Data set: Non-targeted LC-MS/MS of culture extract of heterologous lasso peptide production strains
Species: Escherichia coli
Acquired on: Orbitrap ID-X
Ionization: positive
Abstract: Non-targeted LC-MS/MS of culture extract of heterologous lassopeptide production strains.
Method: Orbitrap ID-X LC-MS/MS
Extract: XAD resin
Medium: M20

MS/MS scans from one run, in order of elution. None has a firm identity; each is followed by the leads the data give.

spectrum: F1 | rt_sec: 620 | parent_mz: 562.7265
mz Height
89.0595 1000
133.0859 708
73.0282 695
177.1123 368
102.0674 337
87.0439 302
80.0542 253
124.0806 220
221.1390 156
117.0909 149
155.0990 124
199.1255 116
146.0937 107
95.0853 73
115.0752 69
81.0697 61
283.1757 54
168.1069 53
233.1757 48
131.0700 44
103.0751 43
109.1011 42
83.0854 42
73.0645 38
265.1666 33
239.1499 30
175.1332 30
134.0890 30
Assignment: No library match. No confident formula. Small ions: 117.0909 C6H13O2+, 115.0752 C6H11O2+, 95.0853 C7H11+, 89.0595 C4H9O2+, 87.0439 C4H7O2+, 81.0697 C6H9+, 73.0282 C3H5O2+. Possible markers: 89.0595 (polyethylene glycol unit).

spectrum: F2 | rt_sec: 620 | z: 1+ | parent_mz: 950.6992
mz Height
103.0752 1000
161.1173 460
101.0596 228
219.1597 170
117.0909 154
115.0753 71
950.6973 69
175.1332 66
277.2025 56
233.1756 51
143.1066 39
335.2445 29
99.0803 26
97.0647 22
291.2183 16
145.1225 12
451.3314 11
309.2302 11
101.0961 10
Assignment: Tentative composition C47H100NO17+. Estimated probability 0.58.
Annotated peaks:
- m/z 950.6973 C47H100NO17+ (precursor)
- m/z 233.1756 C12H25O4+
- m/z 219.1597 C11H23O4+
- m/z 175.1332 C9H19O3+
- m/z 161.1173 C8H17O3+
- m/z 117.0909 C6H13O2+
- m/z 115.0753 C6H11O2+
- m/z 103.0752 C5H11O2+
- m/z 101.0596 C5H9O2+
Possible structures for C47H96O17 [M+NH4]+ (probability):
- CC(O)COC(C)COC(C)COC(C)COC(C)COC(C)COC(C)COC(C)COC(C)COC(C)COC(C)COC(C)COC(C)COC(C)COC(C)COCCO (in silico), p=8%
- CC(CO)OCC(C)OCC(C)OCC(C)OCC(C)OCC(C)OCC(C)OCC(C)OCC(C)OCC(C)OCC(C)OCC(C)OCC(C)OCC(C)OCC(C)OCCO (in silico), p=5%
- something else, p=87%

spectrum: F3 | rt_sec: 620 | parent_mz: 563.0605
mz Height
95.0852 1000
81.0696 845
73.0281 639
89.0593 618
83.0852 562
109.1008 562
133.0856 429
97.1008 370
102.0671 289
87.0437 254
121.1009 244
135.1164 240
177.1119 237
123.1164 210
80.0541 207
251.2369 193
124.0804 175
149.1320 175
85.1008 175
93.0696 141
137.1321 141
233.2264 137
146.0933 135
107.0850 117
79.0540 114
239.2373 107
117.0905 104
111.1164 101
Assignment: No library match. Candidate ion formulas, none certain: C24H20O14P+, score 0.13. Small ions: 149.1320 C11H17+, 137.1321 C10H17+, 135.1164 C10H15+, 123.1164 C9H15+, 121.1009 C9H13+, 111.1164 C8H15+, 109.1008 C8H13+, 107.0850 C8H11+, 97.1008 C7H13+, 95.0852 C7H11+, 93.0696 C7H9+, 89.0593 C4H9O2+, 87.0437 C4H7O2+, 85.1008 C6H13+, 83.0852 C6H11+, 81.0696 C6H9+, 79.0540 C6H7+, 73.0281 C3H5O2+. Possible markers: 89.0593 (polyethylene glycol unit).
